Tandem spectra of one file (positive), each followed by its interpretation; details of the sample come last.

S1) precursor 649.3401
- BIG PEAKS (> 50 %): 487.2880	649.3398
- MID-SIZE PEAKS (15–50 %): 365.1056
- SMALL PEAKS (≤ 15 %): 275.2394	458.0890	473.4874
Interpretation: Best ion formula, uncertain: C29H54NaO14+. tR 5.4 min.
Peak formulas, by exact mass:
365.1056 C12H22NaO11+
487.2880 C23H44NaO9+ (loss of C6H10O5)
649.3398 C29H54NaO14+ (precursor)

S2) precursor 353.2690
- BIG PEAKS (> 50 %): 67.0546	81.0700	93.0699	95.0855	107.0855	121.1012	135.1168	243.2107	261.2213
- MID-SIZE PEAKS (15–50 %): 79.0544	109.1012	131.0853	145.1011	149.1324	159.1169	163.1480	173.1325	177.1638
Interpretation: A weak lead: MG 18:3, C21H36O4, [M+H]+. Confidence 0.57. tR 6.1 min.
Peak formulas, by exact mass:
67.0546 C5H7+
79.0544 C6H7+
81.0700 C6H9+
93.0699 C7H9+
95.0855 C7H11+
107.0855 C8H11+
109.1012 C8H13+
121.1012 C9H13+
131.0853 C10H11+
135.1168 C10H15+
145.1011 C11H13+
149.1324 C11H17+
159.1169 C12H15+ (loss of C9H22O4)
163.1480 C12H19+ (loss of C9H18O4)
173.1325 C13H17+ (loss of C8H20O4)
177.1638 C13H21+ (loss of C8H16O4)
243.2107 C18H27+ (loss of C3H10O4)
261.2213 C18H29O+ (loss of C3H8O3)

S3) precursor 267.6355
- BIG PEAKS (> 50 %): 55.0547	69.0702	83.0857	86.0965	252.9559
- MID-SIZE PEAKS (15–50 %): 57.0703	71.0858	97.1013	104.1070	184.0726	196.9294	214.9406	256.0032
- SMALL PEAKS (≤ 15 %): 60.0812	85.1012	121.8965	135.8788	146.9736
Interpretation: Low-mass fragments fit 60.0812 C3H10N+, 57.0703 C4H9+, 55.0547 C4H7+. tR 6.1 min.

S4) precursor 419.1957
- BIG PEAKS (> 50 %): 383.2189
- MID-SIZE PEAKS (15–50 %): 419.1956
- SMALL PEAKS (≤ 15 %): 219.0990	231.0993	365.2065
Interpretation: Precursor loses HCl to 383.2189. tR 6.2 min.

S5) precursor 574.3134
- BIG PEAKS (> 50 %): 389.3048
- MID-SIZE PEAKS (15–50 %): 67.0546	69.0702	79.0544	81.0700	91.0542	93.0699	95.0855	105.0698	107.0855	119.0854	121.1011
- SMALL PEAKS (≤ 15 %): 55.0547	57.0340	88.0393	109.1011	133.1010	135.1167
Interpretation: A weak lead: LPS 22:4, C28H48NO9P, [M+H]+. Confidence 0.61. tR 6.2 min.
Peak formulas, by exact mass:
55.0547 C4H7+
57.0340 C3H5O+
67.0546 C5H7+
69.0702 C5H9+
79.0544 C6H7+
81.0700 C6H9+
88.0393 C3H6NO2+
91.0542 C7H7+
93.0699 C7H9+
95.0855 C7H11+
105.0698 C8H9+
107.0855 C8H11+
109.1011 C8H13+
119.0854 C9H11+
121.1011 C9H13+
133.1010 C10H13+
135.1167 C10H15+
389.3048 C25H41O3+ (loss of C3H8NO6P)

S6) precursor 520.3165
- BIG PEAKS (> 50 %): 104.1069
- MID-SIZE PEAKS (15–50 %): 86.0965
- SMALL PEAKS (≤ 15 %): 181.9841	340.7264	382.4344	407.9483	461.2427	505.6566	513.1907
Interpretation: Probably LPC O-16:0, C24H52NO6P, as [M+K]+. Another ion of the same compound would help confirm this. Confidence 0.81. tR 6.5 min.
Peak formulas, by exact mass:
86.0965 C5H12N+
104.1069 C5H14NO+
461.2427 C21H43KO6P+ (loss of C3H9N)

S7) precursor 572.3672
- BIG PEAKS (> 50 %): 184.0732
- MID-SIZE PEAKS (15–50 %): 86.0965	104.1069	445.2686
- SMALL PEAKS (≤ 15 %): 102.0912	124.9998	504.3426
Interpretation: Tentative formulas, best first: C28H56NNaO7P+ 0.64. Top candidate: [M+Na]+ of C28H56NO7P. Under C28H56NNaO7P+: fragment formulas: 504.3426 C24H52NNaO6P+, 445.2686 C21H43NaO6P+, 104.1069 C5H14NO+, 102.0912 C5H12NO+, 86.0965 C5H12N+. tR 6.5 min.

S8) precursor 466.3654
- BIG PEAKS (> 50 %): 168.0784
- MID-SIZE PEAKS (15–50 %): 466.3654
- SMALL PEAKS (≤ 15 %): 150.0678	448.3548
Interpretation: Best ion formula, uncertain: C24H53NO5P+. Confidence 0.73. tR 6.5 min.
Peak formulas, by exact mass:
168.0784 C5H15NO3P+
448.3548 C24H51NO4P+ (loss of H2O)
466.3654 C24H53NO5P+ (precursor)

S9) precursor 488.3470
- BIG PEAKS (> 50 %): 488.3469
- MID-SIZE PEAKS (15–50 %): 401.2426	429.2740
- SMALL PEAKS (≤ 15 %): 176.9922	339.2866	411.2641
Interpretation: Best ion formula, uncertain: C24H52NNaO5P+. Confidence 0.58. tR 6.5 min.
Peak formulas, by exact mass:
176.9922 C3H7NaO5P+
401.2426 C19H39NaO5P+ (loss of C5H13N)
429.2740 C21H43NaO5P+ (loss of C3H9N)
488.3469 C24H52NNaO5P+ (precursor)
Candidates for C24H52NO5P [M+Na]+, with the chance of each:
6% CCCCCCCCCCCCCCCCOCC(O)COP(=O)([O-])CC[N+](C)(C)C (in silico)
4% CCCCCCCCCCCCCCCCOCCCOP(=O)([O-])OCC[N+](C)(C)C
90% other

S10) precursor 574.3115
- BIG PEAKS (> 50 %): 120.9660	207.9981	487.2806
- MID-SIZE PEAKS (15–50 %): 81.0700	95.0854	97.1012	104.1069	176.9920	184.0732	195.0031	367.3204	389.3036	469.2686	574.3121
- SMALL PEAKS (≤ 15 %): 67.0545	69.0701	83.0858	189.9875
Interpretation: C26H50NNaO9P+; most likely C26H50NO9P as [M+Na]+. No structure assigned. Likely class: Glycerophospholipids. Confidence 1.00. tR 6.9 min.
Peak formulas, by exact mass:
67.0545 C5H7+
69.0701 C5H9+
81.0700 C6H9+
83.0858 C6H11+
95.0854 C7H11+
97.1012 C7H13+
104.1069 C5H14NO+
176.9920 C3H7NaO5P+
189.9875 C3H6NNaO5P+
195.0031 C3H9NaO6P+
207.9981 C3H8NNaO6P+
367.3204 C23H43O3+
469.2686 C23H43NaO6P+ (loss of C3H7NO3)
574.3121 C26H50NNaO9P+ (precursor)

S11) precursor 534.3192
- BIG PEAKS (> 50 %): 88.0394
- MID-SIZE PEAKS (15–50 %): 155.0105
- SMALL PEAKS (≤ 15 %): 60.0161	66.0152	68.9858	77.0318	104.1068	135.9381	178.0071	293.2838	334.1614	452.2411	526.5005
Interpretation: A weak lead: LPS 20:1, C26H50NO9P, [M+H-H2O]+. Another ion of the same compound would help confirm this. Confidence 0.56. tR 6.9 min.
Peak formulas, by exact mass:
88.0394 C3H6NO2+
104.1068 C5H14NO+
155.0105 C3H8O5P+
293.2838 C20H37O+
334.1614 C11H29NO8P+
452.2411 C20H39NO8P+ (loss of C6H10)

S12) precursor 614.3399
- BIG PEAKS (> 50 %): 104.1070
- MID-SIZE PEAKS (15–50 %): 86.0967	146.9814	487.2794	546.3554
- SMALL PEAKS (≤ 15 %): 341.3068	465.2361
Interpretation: Low-mass fragments fit 104.1070 C5H14NO+, 86.0967 C5H12N+. Possible markers: 104.1070 (choline), 86.0967 (leucine or isoleucine immonium). tR 7.0 min.

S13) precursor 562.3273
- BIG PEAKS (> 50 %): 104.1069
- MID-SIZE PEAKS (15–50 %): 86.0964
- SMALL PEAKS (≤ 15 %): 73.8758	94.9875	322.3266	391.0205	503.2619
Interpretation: A weak lead: LPC 18:0, C26H54NO7P, [M+K]+. Confidence 0.54. tR 7.0 min.
Peak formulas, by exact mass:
86.0964 C5H12N+
104.1069 C5H14NO+

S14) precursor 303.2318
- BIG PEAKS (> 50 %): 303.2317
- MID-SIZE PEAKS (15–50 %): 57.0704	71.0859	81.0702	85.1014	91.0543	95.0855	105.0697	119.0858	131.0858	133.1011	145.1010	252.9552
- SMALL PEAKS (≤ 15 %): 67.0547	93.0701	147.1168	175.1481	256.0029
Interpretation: Low-mass fragments fit 147.1168 C11H15+, 145.1010 C11H13+, 133.1011 C10H13+, 131.0858 C10H11+, 119.0858 C9H11+, 105.0697 C8H9+, 95.0855 C7H11+, 93.0701 C7H9+, 91.0543 C7H7+, 85.1014 C6H13+, 81.0702 C6H9+, 71.0859 C5H11+, 67.0547 C5H7+, 57.0704 C4H9+. Possible markers: 91.0543 (benzyl or tropylium). tR 7.1 min.

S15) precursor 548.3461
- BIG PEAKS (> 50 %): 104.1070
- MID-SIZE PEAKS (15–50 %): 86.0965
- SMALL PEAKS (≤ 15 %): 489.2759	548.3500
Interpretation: Low-mass fragments fit 104.1070 C5H14NO+, 86.0965 C5H12N+. Possible markers: 104.1070 (choline), 86.0965 (leucine or isoleucine immonium). tR 7.2 min.

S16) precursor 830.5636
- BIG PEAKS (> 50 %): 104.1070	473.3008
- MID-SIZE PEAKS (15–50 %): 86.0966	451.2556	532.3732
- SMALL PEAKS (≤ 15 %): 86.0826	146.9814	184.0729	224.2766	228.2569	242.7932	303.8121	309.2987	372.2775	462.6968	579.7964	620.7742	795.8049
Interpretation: Low-mass fragments fit 104.1070 C5H14NO+, 86.0966 C5H12N+. Possible markers: 104.1070 (choline). tR 7.2 min.

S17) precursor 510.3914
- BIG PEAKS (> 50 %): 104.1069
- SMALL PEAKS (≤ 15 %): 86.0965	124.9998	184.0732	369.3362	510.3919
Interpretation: C26H57NO6P+; most likely C26H56NO6P as [M+H]+. No structure assigned. Likely class: Glycerophospholipids. Confidence 0.97. tR 7.5 min.
Peak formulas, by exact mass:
86.0965 C5H12N+
104.1069 C5H14NO+
124.9998 C2H6O4P+
184.0732 C5H15NO4P+
369.3362 C23H45O3+ (loss of C3H12NO3P)
510.3919 C26H57NO6P+ (precursor)

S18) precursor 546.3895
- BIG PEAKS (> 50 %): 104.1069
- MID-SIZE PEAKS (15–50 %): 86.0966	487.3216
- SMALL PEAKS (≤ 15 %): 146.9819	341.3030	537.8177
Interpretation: [M+Na]+ of C27H58NO6P; a weak lead is Edelfosine, CCCCCCCCCCCCCCCCCCOCC(COP(=O)([O-])OCC[N+](C)(C)C)OC or something close to it. Likely class: Glycerophospholipids. Confidence 0.63. tR 7.6 min.
Peak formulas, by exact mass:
86.0966 C5H12N+
104.1069 C5H14NO+
146.9819 C2H5NaO4P+
Candidates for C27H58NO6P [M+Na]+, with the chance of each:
63% Edelfosine, CCCCCCCCCCCCCCCCCCOCC(COP(=O)([O-])OCC[N+](C)(C)C)OC
37% other

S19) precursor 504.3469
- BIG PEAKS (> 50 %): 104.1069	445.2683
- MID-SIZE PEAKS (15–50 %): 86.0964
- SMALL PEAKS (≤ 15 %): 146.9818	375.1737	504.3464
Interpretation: Probably LPC 18:1, C26H52NO7P, as [M+H-H2O]+. Confidence 0.72. tR 7.7 min.
Peak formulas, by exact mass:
86.0964 C5H12N+
104.1069 C5H14NO+
504.3464 C26H51NO6P+ (precursor)

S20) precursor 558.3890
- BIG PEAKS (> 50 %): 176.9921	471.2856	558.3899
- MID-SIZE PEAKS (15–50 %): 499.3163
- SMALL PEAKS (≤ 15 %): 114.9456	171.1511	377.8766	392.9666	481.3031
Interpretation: Best ion formula, uncertain: C28H58NNaO6P+. Confidence 0.86. tR 7.8 min.
Peak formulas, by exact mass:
176.9921 C3H7NaO5P+
471.2856 C23H45NaO6P+ (loss of C5H13N)
499.3163 C25H49NaO6P+ (loss of C3H9N)
558.3899 C28H58NNaO6P+ (precursor)
Candidates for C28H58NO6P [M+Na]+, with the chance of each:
11% CCCCCCCCCCCCCCCCCCOCC(CP(=O)([O-])OCC[N+](C)(C)C)OC(C)=O
8% CCCCCCCCCCCCCCCCCCOCC(COP(=O)([O-])CC[N+](C)(C)C)OC(C)=O
81% other

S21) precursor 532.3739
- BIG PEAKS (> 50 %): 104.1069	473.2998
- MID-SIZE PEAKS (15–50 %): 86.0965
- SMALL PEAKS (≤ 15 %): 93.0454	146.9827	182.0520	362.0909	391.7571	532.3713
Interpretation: Probably LPC O-18:0, C26H56NO6P, as [M+Na]+. Confidence 0.84. tR 8.3 min.
Peak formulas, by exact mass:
86.0965 C5H12N+
104.1069 C5H14NO+
146.9827 C2H5NaO4P+
473.2998 C23H47NaO6P+ (loss of C3H9N)
532.3713 C26H56NNaO6P+ (precursor)

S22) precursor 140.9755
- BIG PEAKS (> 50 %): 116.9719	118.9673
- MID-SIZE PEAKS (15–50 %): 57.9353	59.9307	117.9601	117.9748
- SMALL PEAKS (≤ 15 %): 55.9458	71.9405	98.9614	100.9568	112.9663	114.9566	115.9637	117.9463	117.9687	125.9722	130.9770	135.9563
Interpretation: Reads as inorganic or metal-containing ion. Confidence 0.80. tR 12.0 min.

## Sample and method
Source given for the study: environmental samples
Mass spectrometer: Q Exactive
Method: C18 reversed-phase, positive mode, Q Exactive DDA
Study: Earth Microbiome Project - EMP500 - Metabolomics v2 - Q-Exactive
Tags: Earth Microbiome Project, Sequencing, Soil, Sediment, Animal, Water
